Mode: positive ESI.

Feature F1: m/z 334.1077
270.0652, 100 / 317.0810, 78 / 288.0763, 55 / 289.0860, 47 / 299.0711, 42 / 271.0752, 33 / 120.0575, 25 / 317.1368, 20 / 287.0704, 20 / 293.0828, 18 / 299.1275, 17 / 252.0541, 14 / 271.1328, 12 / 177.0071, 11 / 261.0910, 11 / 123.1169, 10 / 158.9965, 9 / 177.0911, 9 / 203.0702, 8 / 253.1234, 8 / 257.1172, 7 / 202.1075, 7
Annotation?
Precursor loses NH3 to 317.0810, H2O + NH3 to 299.0711, CH3NO to 289.0860. Fragments with one fitting formula: 123.1169 C9H15+. Formula: undetermined. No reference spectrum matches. RT = 188 s

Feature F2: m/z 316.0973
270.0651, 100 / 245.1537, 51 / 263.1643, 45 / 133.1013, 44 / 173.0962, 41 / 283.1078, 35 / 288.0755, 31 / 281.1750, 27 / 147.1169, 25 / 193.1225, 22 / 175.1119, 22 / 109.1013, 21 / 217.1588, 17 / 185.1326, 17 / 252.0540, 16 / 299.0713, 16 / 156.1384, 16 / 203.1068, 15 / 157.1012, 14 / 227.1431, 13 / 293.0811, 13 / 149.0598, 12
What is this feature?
Reads as metal adduct ion. Confidence 0.52. RT = 188 s

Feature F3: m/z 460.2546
460.2542, 100 C22H38NO9+ precursor / 159.0652, 79 C7H11O4+ / 360.1652, 74 C16H26NO8+ / 320.1340, 24 C13H22NO8+ / 99.0441, 10 C5H7O2+ / 361.1683, 9 / 84.0808, 8 C5H10N+ / 85.0648, 7 C5H9O+ / 246.1339, 6 C11H20NO5+ / 123.1168, 6 C9H15+ / 102.0914, 5 C5H12NO+ / 145.0497, 5 C6H9O4+ / 144.0655, 4 C6H10NO3+ / 184.1697, 4 C11H22NO+ / 216.1233, 4 C10H18NO4+ / 270.0654, 3 / 243.0542, 3 / 160.0685, 3 / 81.0699, 3 / 158.0811, 2 / 321.1366, 2
Identity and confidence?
C22H38NO9+; most likely C22H37NO9 as [M+H]+. No structure assigned. Confidence 0.80. RT = 188 s.
Structure candidates for C22H37NO9 [M+H]+, most likely first: COC(=O)CCC(=O)OCCOC(=O)CCC(=O)OCCN1C(C)(C)CC(O)CC1(C)C (in silico) 0.18 | none of these 0.82

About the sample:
Sample origin: Alternaria
Acquired on: Q Exactive
Preparation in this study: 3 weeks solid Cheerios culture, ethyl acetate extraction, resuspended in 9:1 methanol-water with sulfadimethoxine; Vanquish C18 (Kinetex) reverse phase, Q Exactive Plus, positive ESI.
Material: fungal culture extract
Extract: ethyl acetate
Method: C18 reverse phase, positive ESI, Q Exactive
Time: 3 weeks
Project: Chemical and Genetic Fungal Diversity
Accession: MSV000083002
